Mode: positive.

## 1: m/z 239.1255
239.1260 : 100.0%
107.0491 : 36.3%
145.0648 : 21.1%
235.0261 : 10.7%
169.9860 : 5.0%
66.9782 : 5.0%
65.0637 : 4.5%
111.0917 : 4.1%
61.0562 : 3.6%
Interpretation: Ion formula probably C11H20NaO4+. This scan alone may not settle the call. Retention 3.2 min.

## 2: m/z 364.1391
267.1014 : 100.0% <C17H15O3+ loss of CH7NO4>
285.1130 : 17.5%
249.0919 : 13.6%
225.0907 : 13.3% <C15H13O2+ loss of C3H9NO5>
221.0959 : 10.3% <C16H13O+ loss of C2H9NO6>
268.1054 : 8.9%
137.0457 : 7.3%
107.0492 : 5.9% <C7H7O+>
347.1830 : 4.5%
207.0803 : 4.5% <C15H11O+ loss of C3H11NO6>
145.0648 : 4.4% <C10H9O+>
189.1440 : 4.3%
86.9377 : 3.5%
102.0842 : 3.5%
72.0817 : 3.0%
Interpretation: Ion C18H22NO7+, likely [M+NH4]+ of C18H18O7; structure open. This scan alone may not settle the call. Estimated probability 0.87. Retention 3.0 min.
Candidates for C18H18O7 [M+NH4]+, with the chance of each: Inumakilactone B, C=CC1OC(=O)C=C2C3(C)C4OC4C(O)C4(C)C(=O)OC(C43)C3OC213: 10%; Icacenone, O=C1CC2C(CC3OC(=O)C4C3C23COC4(O)C(O)C3)c2occc21: 3%; O=C(O)CCCC1=C(CCCC(=O)O)C(=O)c2c(O)cccc2C1=O: 3%; none of these: 84%

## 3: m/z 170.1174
138.0912 : 100.0% <C8H12NO+ loss of CH4O>
170.1178 : 28.8% <precursor>
110.0965 : 14.7% <C7H12N+ loss of C2H4O2>
146.9815 : 5.5%
56.9653 : 5.3%
123.0805 : 4.5% <C8H11O+ loss of CH5NO>
109.0720 : 4.3%
93.0699 : 4.0%
Interpretation: Ion C9H16NO2+, likely [M+H]+ of C9H15NO2; structure open. Estimated probability 0.74. Retention 3.0 min.

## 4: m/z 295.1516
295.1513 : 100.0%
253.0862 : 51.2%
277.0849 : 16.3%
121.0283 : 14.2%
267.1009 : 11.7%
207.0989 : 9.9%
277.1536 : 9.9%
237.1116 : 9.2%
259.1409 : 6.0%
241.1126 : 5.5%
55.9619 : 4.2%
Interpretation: Ion formula probably C14H24NaO5+. This scan alone may not settle the call. Retention 3.0 min.

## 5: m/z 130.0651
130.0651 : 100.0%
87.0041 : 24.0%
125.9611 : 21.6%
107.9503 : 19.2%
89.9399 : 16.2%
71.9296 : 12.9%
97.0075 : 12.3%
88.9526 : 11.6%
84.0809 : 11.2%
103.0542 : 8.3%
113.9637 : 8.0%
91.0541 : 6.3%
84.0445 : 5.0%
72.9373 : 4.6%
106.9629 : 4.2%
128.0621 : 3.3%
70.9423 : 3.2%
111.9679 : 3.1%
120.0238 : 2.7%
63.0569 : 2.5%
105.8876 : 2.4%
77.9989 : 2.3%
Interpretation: Ion formula probably C9H8N+. Some main peaks are unassigned, so the spectrum may be mixed. Retention 3.1 min.

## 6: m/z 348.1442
295.0965 : 100.0% <C18H15O4+ loss of 2 H2O + NH3>
277.0857 : 32.8% <C18H13O3+ loss of H9NO3>
329.1133 : 15.3%
253.0859 : 14.1% <C16H13O3+ loss of C2H9NO3>
296.0996 : 11.4%
313.1072 : 10.7% <C18H17O5+ loss of H2O + NH3>
204.0615 : 7.4%
267.1003 : 6.9%
330.1181 : 5.1%
311.1037 : 4.9%
249.0897 : 3.9%
132.9383 : 3.4%
165.2059 : 3.1%
73.9475 : 2.8%
Interpretation: Ion C18H22NO6+, likely [M+NH4]+ of C18H18O6; structure open. Estimated probability 0.85. Retention 3.1 min.
Candidates for C18H18O6 [M+NH4]+, with the chance of each: O=C(O)CCc1ccc(O)c(-c2cc(CCC(=O)O)ccc2O)c1: 12%; none of these: 88%

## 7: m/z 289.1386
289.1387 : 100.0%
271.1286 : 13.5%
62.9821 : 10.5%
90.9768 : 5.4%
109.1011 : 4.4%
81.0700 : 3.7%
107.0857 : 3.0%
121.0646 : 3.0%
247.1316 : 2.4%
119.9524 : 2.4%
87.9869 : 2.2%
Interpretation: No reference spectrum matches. No confident formula. Neutral losses: H2O to 271.1286. By mass alone: 121.0646 C8H9O+, 109.1011 C8H13+, 107.0857 C8H11+, 81.0700 C6H9+. Retention 3.0 min.

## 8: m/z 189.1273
189.1270 : 100.0% <precursor>
162.0548 : 79.9%
119.0855 : 25.7% <C9H11+ loss of C4H6O>
147.0802 : 23.4% <C10H11O+ loss of C3H6>
145.1009 : 14.1% <C11H13+ loss of C2H4O>
147.1165 : 13.9% <C11H15+ loss of C2H2O>
161.0958 : 13.2% <C11H13O+ loss of C2H4>
143.0849 : 11.2% <C11H11+ loss of C2H6O>
105.0700 : 10.9% <C8H9+ loss of C5H8O>
117.0702 : 10.7% <C9H9+ loss of C4H8O>
133.1011 : 9.5% <C10H13+ loss of C3H4O>
171.1167 : 9.3% <C13H15+ loss of H2O>
84.9597 : 8.4%
178.9333 : 8.4%
148.0752 : 8.4%
161.1325 : 8.3% <C12H17+ loss of CO>
103.0542 : 7.0% <C8H7+ loss of C5H10O>
71.9519 : 6.4%
Interpretation: Ion formula C13H17O+; adduct and structure open. Estimated probability 0.99. Retention 3.1 min.

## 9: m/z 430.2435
216.1231 : 100.0% <C10H18NO4+>
430.2430 : 25.0% <precursor>
123.1169 : 22.2% <C9H15+>
159.0654 : 15.1% <C7H11O4+ from *CCOC(=O)CCC(=O)OC>
81.0700 : 10.1% <C6H9+>
115.0389 : 9.7% <C5H7O3+ from *C(=O)CCC(=O)OC>
349.1990 : 7.8%
84.0808 : 6.0% <C5H10N+ tetrahydropyridinium (piperidine type)>
242.1396 : 5.6%
305.9852 : 4.8%
286.1463 : 4.1%
267.9945 : 4.0%
102.0911 : 4.0%
90.8618 : 3.9%
168.1172 : 3.9%
126.0556 : 3.8%
71.9403 : 3.2%
Interpretation: Likely COC(=O)CCC(=O)OCCN1C(C)(C)CC(OC(=O)CCC(=O)OC)CC1(C)C (C21H35NO8, [M+H]+). Estimated probability 0.76. Retention 3.1 min.
Candidates for C21H35NO8 [M+H]+, with the chance of each: COC(=O)CCC(=O)OCCN1C(C)(C)CC(OC(=O)CCC(=O)OC)CC1(C)C: 76%; none of these: 24%

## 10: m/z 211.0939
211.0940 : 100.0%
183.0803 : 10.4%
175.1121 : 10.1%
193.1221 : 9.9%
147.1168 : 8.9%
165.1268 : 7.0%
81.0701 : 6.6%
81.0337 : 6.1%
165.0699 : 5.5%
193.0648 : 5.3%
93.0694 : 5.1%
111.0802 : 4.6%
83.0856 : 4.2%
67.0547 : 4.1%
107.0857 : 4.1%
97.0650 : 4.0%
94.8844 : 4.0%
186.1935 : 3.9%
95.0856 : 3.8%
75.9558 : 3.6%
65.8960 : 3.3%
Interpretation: Ion formula probably C9H16NaO4+. This scan alone may not settle the call. Retention 3.1 min.

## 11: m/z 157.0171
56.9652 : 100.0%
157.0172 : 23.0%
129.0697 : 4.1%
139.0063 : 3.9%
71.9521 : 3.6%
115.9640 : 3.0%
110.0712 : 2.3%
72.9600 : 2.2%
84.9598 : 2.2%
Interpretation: Likely inorganic or metal-containing ion. Estimated probability 0.80. Retention 3.2 min.

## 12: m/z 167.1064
84.9598 : 100.0%
121.1011 : 57.2% <C9H13+ loss of CH2O2>
93.0700 : 22.2% <C7H9+ loss of C3H6O2>
139.1120 : 21.6% <C9H15O+ loss of CO>
102.9703 : 18.1%
79.0545 : 16.5% <C6H7+ loss of C4H8O2>
167.1066 : 15.0% <precursor>
107.0854 : 13.6% <C8H11+ loss of C2H4O2>
149.0962 : 11.9% <C10H13O+ loss of H2O>
81.0700 : 11.9% <C6H9+ loss of C4H6O2>
55.0183 : 9.6% <C3H3O+ loss of C7H12O>
83.0494 : 9.4% <C5H7O+ loss of C5H8O>
107.0491 : 8.0% <C7H7O+ loss of C3H8O>
123.0115 : 7.7%
97.0648 : 7.6% <C6H9O+ loss of C4H6O>
120.0807 : 7.5%
95.0855 : 7.3% <C7H11+ loss of C3H4O2>
56.9654 : 6.3%
120.9806 : 6.1%
67.0545 : 5.3% <C5H7+ loss of C5H8O2>
143.9972 : 4.5%
141.0222 : 4.4%
69.0701 : 4.1% <C5H9+ loss of C5H6O2>
122.1042 : 3.8%
121.0646 : 3.7%
71.0496 : 3.7%
82.0732 : 3.6%
124.0867 : 3.4%
113.9040 : 3.1%
80.0225 : 2.9%
102.1321 : 2.6%
Interpretation: Ion formula C10H15O2+; adduct and structure open. Estimated probability 0.99. Retention 3.0 min.

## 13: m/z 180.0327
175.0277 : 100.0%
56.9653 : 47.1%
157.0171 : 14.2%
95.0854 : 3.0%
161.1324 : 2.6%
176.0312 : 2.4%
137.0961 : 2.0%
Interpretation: Reads as calcium adduct ion (CaC7H10NO2+). Estimated probability 0.60. Retention 3.2 min.

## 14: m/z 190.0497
162.0549 : 100.0% <C9H8NO2+ loss of CO>
190.0497 : 86.4% <precursor>
121.0650 : 13.0%
145.0646 : 12.4%
162.0914 : 11.7%
117.0699 : 5.4%
107.0854 : 4.7%
171.1176 : 4.4%
131.0852 : 4.3%
119.0852 : 4.3%
161.0963 : 4.0%
163.1116 : 3.8%
144.0445 : 3.8%
163.0584 : 3.7%
105.0698 : 3.6%
143.0858 : 3.4%
133.1009 : 3.1%
161.0605 : 3.0%
116.0493 : 2.9%
91.0543 : 2.7%
91.1014 : 2.7%
Interpretation: [M+H]+ of C10H7NO3; best candidate, uncertain: Kynurenic acid, O=C(O)c1cc(=O)c2ccccc2[nH]1. Class: Quinolines and derivatives. Estimated probability 0.52. Retention 3.1 min.
Candidates for C10H7NO3 [M+H]+, with the chance of each: Kynurenic acid, O=C(O)c1cc(=O)c2ccccc2[nH]1: 52%; 8-hydroxy-2-quinolinecarboxylic acid, O=C(O)c1ccc2cccc(O)c2n1: 7%; none of these: 41%

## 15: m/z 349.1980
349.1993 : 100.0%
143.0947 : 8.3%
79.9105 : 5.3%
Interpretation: Ion formula probably C18H30NaO5+. This scan alone may not settle the call. Retention 3.0 min.

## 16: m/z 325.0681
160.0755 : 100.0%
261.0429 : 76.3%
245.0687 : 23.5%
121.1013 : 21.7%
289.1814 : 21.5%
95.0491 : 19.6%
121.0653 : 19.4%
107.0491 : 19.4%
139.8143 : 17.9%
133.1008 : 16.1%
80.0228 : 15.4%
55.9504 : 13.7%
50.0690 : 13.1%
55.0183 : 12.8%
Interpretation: Ion formula probably C16H14NaO6+. This scan alone may not settle the call. Retention 3.2 min.

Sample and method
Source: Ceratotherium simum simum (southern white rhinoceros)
Instrument: Q Exactive
Study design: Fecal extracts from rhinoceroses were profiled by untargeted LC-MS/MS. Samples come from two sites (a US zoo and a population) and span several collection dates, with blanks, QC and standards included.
Latitude and longitude as deposited: 32.88 N, 117.23 W
Setting: zoo
Extract: methanol-water (1:1)
Health: healthy
Method: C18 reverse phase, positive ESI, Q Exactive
Sex: female
Material: feces
Project: SD Zoo - Rhino fecal samples 2019
MassIVE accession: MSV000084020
